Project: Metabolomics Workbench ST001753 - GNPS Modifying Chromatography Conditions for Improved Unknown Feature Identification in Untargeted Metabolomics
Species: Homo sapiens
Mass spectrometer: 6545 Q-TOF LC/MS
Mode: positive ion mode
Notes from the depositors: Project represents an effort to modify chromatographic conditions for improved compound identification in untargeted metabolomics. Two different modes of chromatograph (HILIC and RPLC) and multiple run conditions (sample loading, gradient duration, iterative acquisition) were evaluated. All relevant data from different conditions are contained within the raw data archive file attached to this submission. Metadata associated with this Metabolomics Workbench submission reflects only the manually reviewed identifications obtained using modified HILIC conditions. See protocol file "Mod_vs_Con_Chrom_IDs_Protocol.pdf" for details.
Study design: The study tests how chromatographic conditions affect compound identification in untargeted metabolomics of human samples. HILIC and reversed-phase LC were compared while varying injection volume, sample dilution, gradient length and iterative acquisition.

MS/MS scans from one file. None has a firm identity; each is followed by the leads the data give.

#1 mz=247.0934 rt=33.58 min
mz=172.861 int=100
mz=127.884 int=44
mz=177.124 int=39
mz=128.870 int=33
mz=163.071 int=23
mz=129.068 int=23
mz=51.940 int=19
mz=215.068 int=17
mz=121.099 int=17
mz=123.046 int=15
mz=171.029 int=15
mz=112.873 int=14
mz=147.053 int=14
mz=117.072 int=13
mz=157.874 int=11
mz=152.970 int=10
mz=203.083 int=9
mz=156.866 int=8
Best ion formula, uncertain: C12H16NaO4+. This scan alone may not settle the call. Some main peaks are unassigned, so the spectrum may be mixed.

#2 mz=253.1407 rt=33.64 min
mz=137.059 int=100 = C8H9O2+
mz=85.029 int=64 = C4H5O2+
mz=55.054 int=32 = C4H7+
mz=57.034 int=14 = C3H5O+
mz=169.076 int=11
mz=67.055 int=10 = C5H7+
mz=109.100 int=10 = C8H13+
mz=43.057 int=9
mz=141.091 int=9 = C8H13O2+
mz=107.084 int=8
mz=253.138 int=8 = C12H22NaO4+ precursor
mz=77.039 int=8 = C6H5+
mz=151.111 int=6 = C10H15O+
mz=159.118 int=6
mz=132.872 int=6
mz=87.955 int=6
mz=161.063 int=6
mz=177.125 int=5 = C10H18NaO+ loss of C2H4O3
Best ion formula, uncertain: C12H22NaO4+. Estimated probability 0.73.

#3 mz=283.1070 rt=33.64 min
mz=241.096 int=100 = C14H13N2O2+ loss of C2H2O
mz=210.090 int=51
mz=255.108 int=51
mz=283.105 int=33 = C16H15N2O3+ precursor
mz=227.117 int=31 = C14H15N2O+ loss of C2O2
mz=213.098 int=21
mz=240.090 int=19
mz=212.107 int=19 = C14H14NO+ loss of C2HNO2
mz=45.033 int=17 = C2H5O+
mz=226.074 int=16 = C13H10N2O2+•
mz=141.069 int=15 = C11H9+
mz=93.070 int=15 = C7H9+
mz=199.099 int=15 = C13H13NO+•
mz=43.054 int=15 = C3H7+
mz=86.095 int=14
mz=200.097 int=13
mz=67.055 int=12 = C5H7+
mz=229.090 int=12
C16H15N2O3+; most likely C16H14N2O3 as [M+H]+. No structure assigned. Estimated probability 0.75.

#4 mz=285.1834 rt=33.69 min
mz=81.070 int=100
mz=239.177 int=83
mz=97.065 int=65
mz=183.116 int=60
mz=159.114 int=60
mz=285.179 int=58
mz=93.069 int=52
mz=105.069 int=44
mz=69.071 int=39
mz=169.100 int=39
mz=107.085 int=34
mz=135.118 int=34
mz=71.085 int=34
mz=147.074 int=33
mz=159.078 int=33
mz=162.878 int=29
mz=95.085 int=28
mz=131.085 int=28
By mass alone: 131.085 C10H11+, 107.085 C8H11+, 97.065 C6H9O+, 95.085 C7H11+, 81.070 C6H9+, 71.085 C5H11+. No formula scored well. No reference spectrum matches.

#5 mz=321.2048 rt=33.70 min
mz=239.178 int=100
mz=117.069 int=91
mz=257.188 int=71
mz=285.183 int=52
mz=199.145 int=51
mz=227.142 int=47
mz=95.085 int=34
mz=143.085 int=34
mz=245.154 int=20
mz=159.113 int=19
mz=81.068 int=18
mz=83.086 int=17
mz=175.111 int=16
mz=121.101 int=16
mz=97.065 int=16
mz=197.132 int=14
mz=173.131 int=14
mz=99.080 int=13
C19H29O4+; most likely C19H28O4 as [M+H]+. No structure assigned.

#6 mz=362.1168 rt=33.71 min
mz=150.091 int=100 = C9H12NO+ from *Cc1ncc(C)c(OC)c1C
mz=149.070 int=59 = C8H9N2O+ from *c1nc2ccc(OC)cc2[nH]1
mz=362.115 int=56 = C17H20N3O4S+ precursor
mz=298.154 int=52 = C17H20N3O2+ loss of O2S
mz=168.100 int=23
mz=136.076 int=16 = C8H10NO+ from *c1ncc(C)c(OC)c1C
mz=166.084 int=15
mz=151.098 int=13 = C9H13NO+•
mz=327.083 int=12
mz=170.064 int=11
mz=251.948 int=9
mz=123.113 int=9
mz=214.050 int=9 = C12H8NO3+
mz=93.070 int=9 = C7H9+
mz=195.020 int=9
mz=150.070 int=8
mz=177.051 int=7
mz=151.072 int=7
[M+H]+ of C17H19N3O4S, probably Omeprazole sulfone, COc1ccc2nc(S(=O)(=O)Cc3ncc(C)c(OC)c3C)[nH]c2c1. Estimated probability 0.87.
Structure candidates for C17H19N3O4S [M+H]+, most likely first: Omeprazole sulfone, COc1ccc2nc(S(=O)(=O)Cc3ncc(C)c(OC)c3C)[nH]c2c1 0.87; none of these 0.13

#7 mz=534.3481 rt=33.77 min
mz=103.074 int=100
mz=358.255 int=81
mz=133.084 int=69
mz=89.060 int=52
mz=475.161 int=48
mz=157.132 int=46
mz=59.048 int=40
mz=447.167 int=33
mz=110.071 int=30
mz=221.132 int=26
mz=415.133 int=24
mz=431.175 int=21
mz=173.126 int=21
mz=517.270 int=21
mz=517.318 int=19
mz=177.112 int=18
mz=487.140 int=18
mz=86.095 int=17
Best ion formula, uncertain: C23H52NO12+. This scan alone may not settle the call. Some main peaks are unassigned, so the spectrum may be mixed.

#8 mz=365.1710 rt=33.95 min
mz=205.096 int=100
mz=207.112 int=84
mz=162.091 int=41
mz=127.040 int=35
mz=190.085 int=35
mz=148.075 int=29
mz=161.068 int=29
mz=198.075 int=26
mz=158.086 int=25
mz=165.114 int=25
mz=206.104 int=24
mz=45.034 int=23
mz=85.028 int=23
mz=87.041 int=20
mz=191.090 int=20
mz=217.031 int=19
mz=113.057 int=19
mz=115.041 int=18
Mass differences fit C8H13NO5 to 162.091. No formula scored well. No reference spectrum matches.

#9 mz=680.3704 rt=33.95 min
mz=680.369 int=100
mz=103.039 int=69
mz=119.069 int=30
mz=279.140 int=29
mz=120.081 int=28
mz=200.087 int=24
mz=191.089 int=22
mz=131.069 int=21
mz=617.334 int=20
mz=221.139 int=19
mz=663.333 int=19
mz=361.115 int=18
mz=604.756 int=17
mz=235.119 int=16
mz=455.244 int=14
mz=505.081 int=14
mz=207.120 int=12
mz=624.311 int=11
By mass alone: 120.081 C8H10N+, 119.069 C5H11O3+, 103.039 C4H7O3+. No formula scored well. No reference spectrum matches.

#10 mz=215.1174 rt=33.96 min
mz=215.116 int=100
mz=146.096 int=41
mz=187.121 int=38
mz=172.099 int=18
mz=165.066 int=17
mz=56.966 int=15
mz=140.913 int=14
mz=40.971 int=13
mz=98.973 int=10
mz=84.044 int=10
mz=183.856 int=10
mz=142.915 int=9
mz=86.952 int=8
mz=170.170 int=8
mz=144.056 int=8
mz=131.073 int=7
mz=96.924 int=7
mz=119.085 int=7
By mass alone: 146.096 C10H12N+, 119.085 C9H11+, 84.044 C4H6NO+. No formula scored well. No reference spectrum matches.

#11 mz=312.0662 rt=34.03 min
mz=167.085 int=100 = C13H11+
mz=85.029 int=64 = C4H5O2+
mz=109.101 int=18
mz=60.082 int=8 = C3H10N+
mz=67.055 int=5 = C5H7+
mz=253.140 int=4
mz=152.061 int=2
mz=81.070 int=2
mz=123.116 int=2
mz=144.103 int=2
mz=107.086 int=2
mz=169.118 int=2
mz=165.068 int=1
Best ion formula, uncertain: C15H15NNaO3S+. Estimated probability 0.52.
Structure candidates for C15H15NO3S [M+Na]+, most likely first: Adrafinil, O=C(CS(=O)C(c1ccccc1)c1ccccc1)NO 0.44; none of these 0.56

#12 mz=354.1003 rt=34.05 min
mz=274.143 int=100 = C16H20NO3+ loss of SO3
mz=189.053 int=43
mz=323.100 int=32
mz=279.109 int=16 = C14H17NO5+•
mz=86.097 int=13 = C5H12N+
mz=354.099 int=13 = C16H20NO6S+ precursor
mz=84.080 int=6 = C5H10N+
mz=112.075 int=6 = C6H10NO+
mz=161.060 int=6 = C10H9O2+
mz=269.010 int=6 = C11H9O6S+ loss of C5H11N
mz=309.026 int=5
mz=149.057 int=5
mz=337.024 int=5
mz=43.018 int=4 = C2H3O+
mz=188.046 int=4
mz=83.049 int=4
mz=57.033 int=4
mz=152.104 int=4
C16H20NO6S+; most likely C16H19NO6S as [M+H]+. No structure assigned. Estimated probability 0.84.

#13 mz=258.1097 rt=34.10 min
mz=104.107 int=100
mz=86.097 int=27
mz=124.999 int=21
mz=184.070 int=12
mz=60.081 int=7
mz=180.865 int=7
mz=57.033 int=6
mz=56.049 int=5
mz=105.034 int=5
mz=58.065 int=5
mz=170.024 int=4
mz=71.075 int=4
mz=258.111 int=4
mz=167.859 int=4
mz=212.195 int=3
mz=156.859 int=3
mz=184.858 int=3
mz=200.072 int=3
By mass alone: 104.107 C5H14NO+, 60.081 C3H10N+, 57.033 C3H5O+, 56.049 C3H6N+. Candidate ion formulas, none certain: C8H21NO6P+ (39% of fragment height). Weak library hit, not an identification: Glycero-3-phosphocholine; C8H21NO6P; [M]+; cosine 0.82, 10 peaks.

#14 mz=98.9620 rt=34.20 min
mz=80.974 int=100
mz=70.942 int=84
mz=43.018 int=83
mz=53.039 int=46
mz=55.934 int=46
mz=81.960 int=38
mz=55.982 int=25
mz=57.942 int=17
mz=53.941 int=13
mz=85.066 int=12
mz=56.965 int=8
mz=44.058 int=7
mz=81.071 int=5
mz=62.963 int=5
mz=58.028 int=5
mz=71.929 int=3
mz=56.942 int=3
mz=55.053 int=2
Likely inorganic or metal-containing ion. Estimated probability 0.80.

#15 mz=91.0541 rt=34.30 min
mz=65.038 int=100 = C5H5+ loss of C2H2
mz=91.054 int=56 = C7H7+ precursor
mz=62.983 int=23
mz=62.964 int=20
mz=41.039 int=18 = C3H5+ loss of C4H2
mz=72.933 int=15
mz=51.023 int=15 = C4H3+ loss of C3H4
mz=63.024 int=10
mz=71.929 int=9
mz=44.962 int=8
mz=71.067 int=5
mz=49.987 int=5
mz=45.983 int=4
mz=81.939 int=2
mz=72.960 int=1
Best ion formula, uncertain: C7H7+. This spectrum alone may not be enough to confirm it. Estimated probability 0.83.

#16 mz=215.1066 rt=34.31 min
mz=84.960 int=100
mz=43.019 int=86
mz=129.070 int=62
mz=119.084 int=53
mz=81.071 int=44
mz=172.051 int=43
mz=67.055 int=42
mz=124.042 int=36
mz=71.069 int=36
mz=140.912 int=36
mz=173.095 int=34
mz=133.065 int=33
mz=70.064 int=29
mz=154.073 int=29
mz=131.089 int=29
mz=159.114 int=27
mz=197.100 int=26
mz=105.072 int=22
By mass alone: 129.070 C10H9+. No formula scored well. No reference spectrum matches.

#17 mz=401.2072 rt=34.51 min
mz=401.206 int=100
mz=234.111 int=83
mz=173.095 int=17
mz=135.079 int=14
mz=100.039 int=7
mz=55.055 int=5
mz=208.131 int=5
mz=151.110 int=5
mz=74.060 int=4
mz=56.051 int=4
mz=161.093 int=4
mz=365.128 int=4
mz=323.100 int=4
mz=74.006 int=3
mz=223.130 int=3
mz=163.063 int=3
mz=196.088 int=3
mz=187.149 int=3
By mass alone: 100.039 C4H6NO2+, 74.060 C3H8NO+, 55.055 C4H7+. No formula scored well. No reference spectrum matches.

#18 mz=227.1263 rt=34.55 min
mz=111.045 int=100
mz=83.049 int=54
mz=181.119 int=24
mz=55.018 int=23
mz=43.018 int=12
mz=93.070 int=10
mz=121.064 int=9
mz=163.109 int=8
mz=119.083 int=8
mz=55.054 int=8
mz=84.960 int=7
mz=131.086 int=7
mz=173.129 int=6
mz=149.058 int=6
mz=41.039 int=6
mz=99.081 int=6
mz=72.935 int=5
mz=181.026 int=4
By mass alone: 93.070 C7H9+, 83.049 C5H7O+, 55.054 C4H7+, 55.018 C3H3O+, 43.018 C2H3O+. No formula scored well. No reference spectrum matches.

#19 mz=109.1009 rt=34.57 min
mz=67.055 int=100 = C5H7+ loss of C3H6
mz=41.039 int=70 = C3H5+ loss of C5H8
mz=65.038 int=55 = C5H5+ loss of C3H8
mz=43.055 int=39 = C3H7+ loss of C5H6
mz=53.039 int=28 = C4H5+ loss of C4H8
mz=55.054 int=23 = C4H7+ loss of C4H6
mz=79.055 int=21
mz=94.041 int=17
mz=66.046 int=14
mz=81.069 int=14
mz=109.100 int=13 = C8H13+ precursor
mz=43.018 int=8
mz=92.048 int=8
mz=80.929 int=7
mz=68.980 int=7
mz=79.080 int=2
mz=77.040 int=2
mz=67.094 int=1
Best ion formula, uncertain: C8H13+. This spectrum alone may not be enough to confirm it. Estimated probability 0.80.

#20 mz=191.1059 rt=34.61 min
mz=55.018 int=100 = C3H3O+
mz=107.084 int=93
mz=191.105 int=84 = C12H15O2+ precursor
mz=131.085 int=69 = C10H11+ loss of C2H4O2
mz=117.069 int=67 = C9H9+ loss of C3H6O2
mz=93.070 int=67 = C7H9+ loss of C5H6O2
mz=176.046 int=65
mz=130.075 int=58
mz=110.014 int=58
mz=128.061 int=56 = C10H8+•
mz=100.969 int=55
mz=85.029 int=47 = C4H5O2+
mz=95.084 int=47 = C7H11+ loss of C5H4O2
mz=163.110 int=44 = C11H15O+ loss of CO
mz=115.055 int=39 = C9H7+ loss of C3H8O2
mz=45.033 int=37 = C2H5O+
mz=69.069 int=35 = C5H9+
mz=43.054 int=35 = C3H7+
C12H15O2+; most likely C12H14O2 as [M+H]+. No structure assigned. Estimated probability 0.89.
Structure candidates for C12H14O2 [M+H]+, most likely first: Ligustilide, CCCC=C1OC(=O)C2=C1CCC=C2 0.47; CCC1CC12OC(=O)C1=C2CCC=C1 0.07; 3-butan-2-ylidene-4,5-dihydro-2-benzofuran-1-one, CCC(C)=C1OC(=O)C2=C1CCC=C2 0.06; none of these 0.40

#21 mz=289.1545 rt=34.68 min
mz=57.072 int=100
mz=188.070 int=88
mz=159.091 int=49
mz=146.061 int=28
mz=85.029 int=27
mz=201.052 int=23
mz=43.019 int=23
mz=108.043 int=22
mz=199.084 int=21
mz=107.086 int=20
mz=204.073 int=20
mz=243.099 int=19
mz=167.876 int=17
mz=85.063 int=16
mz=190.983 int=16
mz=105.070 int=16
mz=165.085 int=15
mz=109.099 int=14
Composition C16H21N2O3+; not identified further.

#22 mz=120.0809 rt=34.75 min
mz=103.055 int=100 = C8H7+ loss of NH3
mz=77.039 int=60 = C6H5+ loss of C2H5N
mz=55.935 int=38
mz=94.040 int=21
mz=91.055 int=13 = C7H7+ loss of CH3N
mz=118.064 int=13
mz=75.943 int=10
mz=93.070 int=9 = C7H9+ loss of HCN
mz=51.023 int=8 = C4H3+ loss of C4H7N
mz=90.902 int=8
mz=65.040 int=6
mz=93.042 int=5
mz=80.046 int=3
mz=74.928 int=3
mz=90.039 int=2
mz=69.935 int=2
mz=118.157 int=2
mz=78.041 int=2
Best ion formula, uncertain: C8H10N+. This spectrum alone may not be enough to confirm it. Estimated probability 0.56.

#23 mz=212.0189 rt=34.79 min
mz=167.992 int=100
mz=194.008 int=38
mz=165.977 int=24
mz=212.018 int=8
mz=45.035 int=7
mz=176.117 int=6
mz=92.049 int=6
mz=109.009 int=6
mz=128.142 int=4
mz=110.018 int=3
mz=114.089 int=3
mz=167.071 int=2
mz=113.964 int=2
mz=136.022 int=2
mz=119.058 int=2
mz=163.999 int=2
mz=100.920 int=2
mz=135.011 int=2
Best ion formula, uncertain: C9H10NOS2+. This spectrum alone may not be enough to confirm it. Some main peaks are unassigned, so the spectrum may be mixed.

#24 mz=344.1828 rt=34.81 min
mz=344.184 int=100 = C18H27NNaO4+ precursor
mz=326.172 int=24 = C18H25NNaO3+ loss of H2O
mz=149.095 int=19 = C10H13O+
mz=308.164 int=15
mz=83.049 int=6 = C5H7O+
mz=136.971 int=6 = C3NNaO4+•
mz=252.953 int=6
mz=45.031 int=5
mz=242.099 int=5
mz=229.098 int=5
mz=298.176 int=4
mz=187.092 int=4
mz=123.116 int=4 = C9H15+
mz=69.031 int=4 = C2H6NaO+
mz=252.095 int=4
mz=195.946 int=3
mz=284.295 int=3
mz=71.050 int=3
Best ion formula, uncertain: C18H27NNaO4+. Estimated probability 0.61.

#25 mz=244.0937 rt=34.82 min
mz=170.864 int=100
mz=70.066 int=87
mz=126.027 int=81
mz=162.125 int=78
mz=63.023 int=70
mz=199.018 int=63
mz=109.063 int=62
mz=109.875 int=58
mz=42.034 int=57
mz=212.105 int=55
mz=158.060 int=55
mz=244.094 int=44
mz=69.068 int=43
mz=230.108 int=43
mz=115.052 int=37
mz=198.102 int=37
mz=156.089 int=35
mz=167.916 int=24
By mass alone: 63.023 C5H3+, 42.034 C2H4N+. No formula scored well. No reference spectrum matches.
